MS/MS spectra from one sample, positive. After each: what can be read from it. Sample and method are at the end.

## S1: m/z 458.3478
57.0701 446 C4H9+
69.0699 475 C5H9+
71.0855 328 C5H11+
81.0700 467 C6H9+
83.0856 445 C6H11+
85.0650 263 C5H9O+
89.0599 515
95.0858 733 C7H11+
97.0651 388 C6H9O+
99.0443 262 C5H7O2+
107.0858 348 C8H11+
109.1014 845 C8H13+
113.0600 265 C6H9O2+
121.0649 420 C8H9O+
121.1012 463
123.0805 503
123.1169 531 C9H15+
133.0858 340
137.1323 265 C10H17+
165.0913 328 C10H13O2+
286.2461 999
315.1803 440 C16H27O6+
ID: Ion C25H48NO6+, likely [M+NH4]+ of C25H44O6; structure open. Observed at 10.1 min.

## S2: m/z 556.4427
57.0701 261 C4H9+
69.0699 71 C5H9+
71.0856 231 C5H11+
73.0649 70 C4H9O+
81.0700 52 C6H9+
83.0856 70 C6H11+
85.1013 168 C6H13+
89.0599 999 C4H9O2+
95.0859 91 C7H11+
97.0650 68 C6H9O+
97.1017 63 C7H13+
107.0857 58 C8H11+
109.0651 58 C7H9O+
109.1014 115 C8H13+
121.1014 60
123.0806 101
123.1172 75 C9H15+
133.0860 488 C6H13O3+
177.1124 191 C8H17O4+
257.2472 77 C16H33O2+
371.2271 80 C16H35O9+
539.4155 118 C28H59O9+ (loss of NH3)
ID: Tentatively Octaethylene glycol monododecyl ether, CCCCCCCCCCCCOCCOCCOCCOCCOCCOCCOCCOCCO or a related isomer (C28H58O9, [M+NH4]+). Likely class: Organooxygen compounds. Observed at 10.2 min.
Structure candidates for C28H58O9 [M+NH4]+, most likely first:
- Octaethylene glycol monododecyl ether, CCCCCCCCCCCCOCCOCCOCCOCCOCCOCCOCCOCCO 43%
- not listed 57%

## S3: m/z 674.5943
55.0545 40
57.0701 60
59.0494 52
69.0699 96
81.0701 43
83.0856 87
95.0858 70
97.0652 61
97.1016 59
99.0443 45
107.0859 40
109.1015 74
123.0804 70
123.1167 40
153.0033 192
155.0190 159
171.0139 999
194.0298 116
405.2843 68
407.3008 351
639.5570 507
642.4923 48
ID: Precursor loses H2O + NH3 to 639.5570. Low-mass fragments fit 109.1015 C8H13+, 97.1016 C7H13+, 97.0652 C6H9O+, 95.0858 C7H11+, 83.0856 C6H11+, 69.0699 C5H9+, 59.0494 C3H7O+, 57.0701 C4H9+. Observed at 10.8 min.

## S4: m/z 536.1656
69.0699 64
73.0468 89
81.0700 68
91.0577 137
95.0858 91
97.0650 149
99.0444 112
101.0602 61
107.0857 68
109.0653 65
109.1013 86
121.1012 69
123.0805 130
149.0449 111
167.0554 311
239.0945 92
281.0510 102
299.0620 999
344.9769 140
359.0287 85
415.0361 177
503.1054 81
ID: Low-mass fragments fit 109.1013 C8H13+, 109.0653 C7H9O+, 107.0857 C8H11+, 101.0602 C5H9O2+, 99.0444 C5H7O2+, 97.0650 C6H9O+, 95.0858 C7H11+, 81.0700 C6H9+, 69.0699 C5H9+. Observed at 10.4 min.

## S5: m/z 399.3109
55.0545 158 C4H7+
57.0337 303 C3H5O+
57.0701 196 C4H9+
67.0543 163 C5H7+
69.0699 353 C5H9+
81.0700 326 C6H9+
83.0856 344 C6H11+
95.0858 497 C7H11+
97.0651 159 C6H9O+
97.1014 262 C7H13+
107.0858 157 C8H11+
109.1015 471 C8H13+
111.1170 133 C8H15+
117.0548 999 C5H9O3+
121.1012 260
123.0805 164
123.1171 218 C9H15+
135.1167 211 C10H15+
265.2526 185 C18H33O+
339.2898 387 C21H39O3+ (loss of C2H4O2)
364.3296 245
381.3007 341 C23H41O4+ (loss of H2O)
ID: Best ion formula, uncertain: C23H43O5+. Observed at 10.7 min.

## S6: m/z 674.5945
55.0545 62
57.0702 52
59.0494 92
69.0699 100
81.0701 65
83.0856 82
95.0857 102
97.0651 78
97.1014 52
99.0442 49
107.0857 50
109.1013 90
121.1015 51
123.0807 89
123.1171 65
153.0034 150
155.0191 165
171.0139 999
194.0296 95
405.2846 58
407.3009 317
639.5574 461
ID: Precursor loses H2O + NH3 to 639.5574. Low-mass fragments fit 123.1171 C9H15+, 109.1013 C8H13+, 107.0857 C8H11+, 97.1014 C7H13+, 97.0651 C6H9O+, 95.0857 C7H11+, 83.0856 C6H11+, 81.0701 C6H9+, 69.0699 C5H9+, 59.0494 C3H7O+, 57.0702 C4H9+, 55.0545 C4H7+. Observed at 10.5 min.

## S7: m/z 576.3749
57.0337 61 C3H5O+
57.0701 47 C4H9+
67.0543 74 C5H7+
69.0699 52 C5H9+
81.0700 135 C6H9+
83.0856 64 C6H11+
95.0858 153 C7H11+
97.1015 46 C7H13+
107.0858 40 C8H11+
109.1014 105 C8H13+
117.0547 73 C5H9O3+
121.1013 52
123.1169 60 C9H15+
133.1011 46 C10H13+
141.1272 36
159.0652 999 C7H11O4+
161.1324 39
245.2264 115 C18H29+
263.2370 194 C18H31O+
379.2842 262 C23H39O4+
397.2945 150 C23H41O5+
499.3258 343 C27H47O8+ (loss of C2H7NO2)
ID: Tentatively 2,3-diacetyloxypropyl 9,10-diacetyloxyoctadecanoate, CCCCCCCCC(OC(C)=O)C(CCCCCCCC(=O)OCC(COC(C)=O)OC(C)=O)OC(C)=O or a related isomer (C29H50O10, [M+NH4]+). Observed at 10.8 min.
Structure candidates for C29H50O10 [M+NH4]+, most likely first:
- 2,3-diacetyloxypropyl 9,10-diacetyloxyoctadecanoate, CCCCCCCCC(OC(C)=O)C(CCCCCCCC(=O)OCC(COC(C)=O)OC(C)=O)OC(C)=O 11%
- 1,3-diacetyloxypropan-2-yl 9,10-diacetyloxyoctadecanoate, CCCCCCCCC(OC(C)=O)C(CCCCCCCC(=O)OC(COC(C)=O)COC(C)=O)OC(C)=O 3%
- not listed 86%

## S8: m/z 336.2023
55.0545 113 C4H7+
57.0337 132 C3H5O+
59.0493 141 C3H7O+
69.0699 126 C5H9+
81.0701 146 C6H9+
95.0859 262 C7H11+
97.0651 999 C6H9O+
99.0444 392 C5H7O2+
99.0808 122 C6H11O+
101.0601 998 C5H9O2+
109.0650 311 C7H9O+
109.1014 142 C8H13+
111.0443 204 C6H7O2+
113.0598 129 C6H9O2+
115.0755 939 C6H11O2+
123.0805 723
125.0598 294 C7H9O2+
143.0702 125 C7H11O3+
145.0496 129 C6H9O4+
157.0861 184 C8H13O3+
169.0860 437 C9H13O3+
203.0909 111 C9H15O5+
ID: Ion C15H30NO7+, likely [M+NH4]+ of C15H26O7; structure open. Observed at 10.8 min.

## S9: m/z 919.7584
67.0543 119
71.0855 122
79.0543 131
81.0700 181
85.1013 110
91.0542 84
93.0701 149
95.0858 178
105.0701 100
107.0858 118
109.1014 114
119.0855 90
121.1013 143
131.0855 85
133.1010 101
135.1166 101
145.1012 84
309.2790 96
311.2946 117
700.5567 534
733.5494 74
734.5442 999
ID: Low-mass fragments fit 145.1012 C11H13+, 135.1166 C10H15+, 133.1010 C10H13+, 131.0855 C10H11+, 119.0855 C9H11+, 109.1014 C8H13+, 107.0858 C8H11+, 105.0701 C8H9+, 95.0858 C7H11+, 93.0701 C7H9+, 91.0542 C7H7+, 85.1013 C6H13+, 81.0700 C6H9+, 79.0543 C6H7+, 71.0855 C5H11+, 67.0543 C5H7+. Observed at 11.1 min.

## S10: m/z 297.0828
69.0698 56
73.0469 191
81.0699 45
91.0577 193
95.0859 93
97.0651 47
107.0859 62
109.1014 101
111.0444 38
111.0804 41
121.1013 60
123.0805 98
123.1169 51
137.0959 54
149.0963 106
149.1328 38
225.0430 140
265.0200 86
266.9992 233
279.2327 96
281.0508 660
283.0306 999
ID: Probably not a sample metabolite as such: iron adduct ion, FeC10H25O4S+. Observed at 10.4 min.

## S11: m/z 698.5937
55.0545 34
57.0701 300 C4H9+
67.0543 424 C5H7+
69.0699 89 C5H9+
71.0855 271 C5H11+
81.0700 156 C6H9+
83.0856 140 C6H11+
85.0649 150 C5H9O+
85.1013 182 C6H13+
95.0494 75 C6H7O+
95.0857 249 C7H11+
97.1014 79 C7H13+
109.1014 160 C8H13+
113.0599 185 C6H9O2+
123.1169 83 C9H15+
131.0703 40 C6H11O3+
239.2370 95 C16H31O+
313.2732 36
397.2941 38
425.3255 999 C25H45O5+
453.3571 42 C27H49O5+
551.5024 614 C35H67O4+
ID: Ion C41H80NO7+, likely [M+NH4]+ of C41H76O7; structure open. Observed at 10.9 min.

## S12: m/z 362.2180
55.0545 262 C4H7+
69.0699 255 C5H9+
71.0492 241 C4H7O+
81.0701 341 C6H9+
85.0649 243 C5H9O+
93.0701 244 C7H9+
95.0857 446 C7H11+
97.0651 999 C6H9O+
99.0443 956 C5H7O2+
99.0808 269 C6H11O+
101.0600 539 C5H9O2+
107.0857 267 C8H11+
109.0651 344 C7H9O+
109.1014 270 C8H13+
111.0806 378 C7H11O+
113.0599 593 C6H9O2+
115.0755 311 C6H11O2+
121.1013 286
123.0804 425
127.0753 948 C7H11O2+
157.0863 296 C8H13O3+
169.0857 390 C9H13O3+
ID: Ion C17H32NO7+, likely [M+NH4]+ of C17H28O7; structure open. Observed at 10.1 min.

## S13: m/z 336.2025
57.0701 197 C4H9+
59.0493 297 C3H7O+
69.0699 119 C5H9+
71.0856 187 C5H11+
81.0701 128 C6H9+
85.1012 163 C6H13+
89.0598 595 C4H9O2+
95.0858 267 C7H11+
97.0651 731 C6H9O+
99.0444 301 C5H7O2+
101.0601 637 C5H9O2+
109.0651 224 C7H9O+
109.1015 140 C8H13+
111.0443 142 C6H7O2+
115.0756 640 C6H11O2+
117.0548 999 C5H9O3+
123.0805 516
125.0599 220 C7H9O2+
133.0858 117 C6H13O3+
151.0965 696 C6H15O4+
169.0859 271 C9H13O3+
179.0916 225 C7H15O5+
ID: Ion C15H30NO7+, likely [M+NH4]+ of C15H26O7; structure open. Observed at 10.2 min.

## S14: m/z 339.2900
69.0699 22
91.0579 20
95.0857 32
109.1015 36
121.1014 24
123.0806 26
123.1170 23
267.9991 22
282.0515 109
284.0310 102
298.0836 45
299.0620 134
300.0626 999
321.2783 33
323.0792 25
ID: Best ion formula, uncertain: C21H39O3+. Much of the strong signal is not assigned to this ion. Observed at 10.3 min.

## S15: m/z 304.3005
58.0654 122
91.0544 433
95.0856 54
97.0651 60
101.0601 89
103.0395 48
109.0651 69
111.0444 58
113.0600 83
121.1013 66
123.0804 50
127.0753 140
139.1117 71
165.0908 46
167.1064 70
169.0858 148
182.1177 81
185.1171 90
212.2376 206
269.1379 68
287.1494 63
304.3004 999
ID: [M]+ of C21H38N; probably Benzododecinium, CCCCCCCCCCCC[N+](C)(C)Cc1ccccc1 or a near isomer. Observed at 10.1 min.

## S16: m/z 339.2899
55.0545 169 C4H7+
57.0337 145 C3H5O+
57.0701 162 C4H9+
67.0543 142 C5H7+
69.0699 376 C5H9+
71.0856 93 C5H11+
81.0700 256 C6H9+
83.0856 328 C6H11+
93.0701 87 C7H9+
95.0858 340 C7H11+
97.0652 84 C6H9O+
97.1015 237 C7H13+
107.0858 106 C8H11+
109.1014 267 C8H13+
111.1171 86 C8H15+
121.1013 202
123.0806 135
123.1170 118 C9H15+
135.1167 143 C10H15+
149.1326 97 C11H17+
321.2793 82 C21H37O2+ (loss of H2O)
339.2897 999 C21H39O3+ precursor
ID: Composition C21H39O3+; not identified further. This scan alone may not settle the call. Observed at 10.7 min.

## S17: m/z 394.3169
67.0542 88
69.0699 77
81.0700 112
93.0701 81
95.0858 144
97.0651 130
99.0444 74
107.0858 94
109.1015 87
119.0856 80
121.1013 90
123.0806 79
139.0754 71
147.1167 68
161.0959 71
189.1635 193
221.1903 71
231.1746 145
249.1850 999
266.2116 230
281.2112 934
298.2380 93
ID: Ranked ion formulas (unconfirmed): C20H44NO6+, score 0.14. Low-mass fragments fit 147.1167 C11H15+, 119.0856 C9H11+, 109.1015 C8H13+, 107.0858 C8H11+, 99.0444 C5H7O2+, 97.0651 C6H9O+, 95.0858 C7H11+, 93.0701 C7H9+, 81.0700 C6H9+, 69.0699 C5H9+, 67.0542 C5H7+. Observed at 10.0 min.

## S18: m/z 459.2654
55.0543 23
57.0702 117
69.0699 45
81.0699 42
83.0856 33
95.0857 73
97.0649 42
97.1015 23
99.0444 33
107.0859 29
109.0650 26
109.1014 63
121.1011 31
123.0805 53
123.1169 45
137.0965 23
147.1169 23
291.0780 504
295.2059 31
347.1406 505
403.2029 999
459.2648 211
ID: Ranked ion formulas (unconfirmed): C29H35N2O3+, score 0.29; C27H40O4P+, score 0.13. Precursor loses C4H8 to 403.2029. Low-mass fragments fit 109.1014 C8H13+, 95.0857 C7H11+, 57.0702 C4H9+. Observed at 11.1 min.

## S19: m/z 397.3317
57.0701 163 C4H9+
67.0543 116 C5H7+
69.0699 287 C5H9+
71.0856 124 C5H11+
81.0700 250 C6H9+
83.0856 284 C6H11+
85.0650 116 C5H9O+
93.0701 117 C7H9+
95.0858 522 C7H11+
97.1015 189 C7H13+
107.0859 182 C8H11+
109.1015 952 C8H13+
111.1172 184 C8H15+
121.1013 237
123.0806 187
123.1170 405 C9H15+
135.1169 142 C10H15+
137.1324 213 C10H17+
149.1325 143 C11H17+
151.1482 343 C11H19+
347.2944 157 C23H39O2+ (loss of CH6O2)
379.3150 999
ID: Ion C24H45O4+, likely [M+H]+ of C24H44O4; structure open. Observed at 10.3 min.

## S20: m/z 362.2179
55.0545 211 C4H7+
57.0337 230 C3H5O+
59.0493 213 C3H7O+
69.0699 204 C5H9+
71.0492 199 C4H7O+
81.0700 188 C6H9+
95.0858 367 C7H11+
97.0651 999 C6H9O+
99.0443 971 C5H7O2+
99.0808 257 C6H11O+
101.0601 480 C5H9O2+
109.0651 401 C7H9O+
109.1015 191 C8H13+
111.0807 346 C7H11O+
113.0599 639 C6H9O2+
115.0757 305 C6H11O2+
121.1013 283
123.0806 474
125.0599 220 C7H9O2+
127.0753 173 C7H11O2+
157.0859 229 C8H13O3+
169.0860 507 C9H13O3+
ID: Ion C17H32NO7+, likely [M+NH4]+ of C17H28O7; structure open. Observed at 11.0 min.

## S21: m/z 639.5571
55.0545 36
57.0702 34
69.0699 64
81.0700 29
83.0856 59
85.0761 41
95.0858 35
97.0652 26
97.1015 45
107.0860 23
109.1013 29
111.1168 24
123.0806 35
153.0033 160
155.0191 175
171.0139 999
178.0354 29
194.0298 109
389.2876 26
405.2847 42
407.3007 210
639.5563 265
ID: Low-mass fragments fit 83.0856 C6H11+, 69.0699 C5H9+. Observed at 10.7 min.

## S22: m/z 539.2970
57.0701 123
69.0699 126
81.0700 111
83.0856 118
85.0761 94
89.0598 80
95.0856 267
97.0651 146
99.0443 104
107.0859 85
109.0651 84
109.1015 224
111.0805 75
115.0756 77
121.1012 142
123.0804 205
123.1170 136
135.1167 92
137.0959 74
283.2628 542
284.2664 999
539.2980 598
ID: Low-mass fragments fit 135.1167 C10H15+, 123.1170 C9H15+, 115.0756 C6H11O2+, 109.1015 C8H13+, 109.0651 C7H9O+, 107.0859 C8H11+, 99.0443 C5H7O2+, 97.0651 C6H9O+, 95.0856 C7H11+, 89.0598 C4H9O2+, 85.0761 C4H9N2+, 83.0856 C6H11+, 81.0700 C6H9+, 69.0699 C5H9+, 57.0701 C4H9+. Observed at 11.1 min.

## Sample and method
Source given for the study: environmental samples
Mass spectrometer: Q Exactive
Study design: An inter-laboratory comparison of LC-MS/MS analysis of a surface dissolved organic matter (DOM) sample from a pier seawater collection, extracted by solid phase extraction. The runs compare different sample amounts or elution preparations of the same DOM extract.
Extract: solid phase extraction (PPL)
Method: positive mode, MS2 DDA, Q Exactive
Setting: pier surface seawater
Material: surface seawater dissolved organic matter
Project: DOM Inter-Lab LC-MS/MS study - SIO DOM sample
